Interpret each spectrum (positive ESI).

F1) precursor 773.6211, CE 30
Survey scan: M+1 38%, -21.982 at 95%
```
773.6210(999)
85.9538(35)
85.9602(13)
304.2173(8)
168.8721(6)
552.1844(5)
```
Best ion formula, uncertain: C53H82NaO2+. Another ion of the same compound would help confirm this. RT = 8.7 min

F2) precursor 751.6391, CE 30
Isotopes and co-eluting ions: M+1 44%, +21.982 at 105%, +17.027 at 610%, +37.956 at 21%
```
151.0755(999) C9H11O2+
751.6387(545) C53H83O2+ (precursor)
191.1069(362) C12H15O2+
95.0857(289) C7H11+
81.0700(261) C6H9+
109.1013(222) C8H13+
149.1328(159) C11H17+
205.1225(156) C13H17O2+
123.1169(136) C9H15+
121.1014(128)
135.1168(120) C10H15+
163.1484(107) C12H19+
107.0856(106) C8H11+
147.1170(76) C11H15+
177.1640(76) C13H21+
93.0700(76) C7H9+
161.1326(74) C12H17+
137.1327(67) C10H17+
```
Best ion formula, uncertain: C53H83O2+. Likely class: Prenol lipids. Estimated probability 0.76. RT = 8.7 min.
Ranked candidates for C53H82O2 [M+H]+: plastochromanol 8, CC(C)=CCCC(C)=CCCC(C)=CCCC(C)=CCCC(C)=CCCC(C)=CCCC(C)=CCCC(C)=CCCC1(C)CCc2cc(O)c(C)c(C)c2O1 0.08 | plastoquinol-9, CC(C)=CCCC(C)=CCCC(C)=CCCC(C)=CCCC(C)=CCCC(C)=CCCC(C)=CCCC(C)=CCCC(C)=CCc1cc(O)c(C)c(C)c1O 0.08 | not listed 0.84

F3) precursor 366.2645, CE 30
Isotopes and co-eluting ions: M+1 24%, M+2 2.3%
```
88.1122(999) C5H14N+
304.2080(52)
88.0758(24)
```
Best ion formula, uncertain: C21H36NO4+. Estimated probability 0.68. RT = 8.7 min

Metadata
Species: Arabidopsis thaliana
MS platform: Thermo Q Exactive HF hybrid Orbitrap
Run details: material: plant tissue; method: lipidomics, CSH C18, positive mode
Data set: Arabidopsis Nit1 knockout metabolomics
Repository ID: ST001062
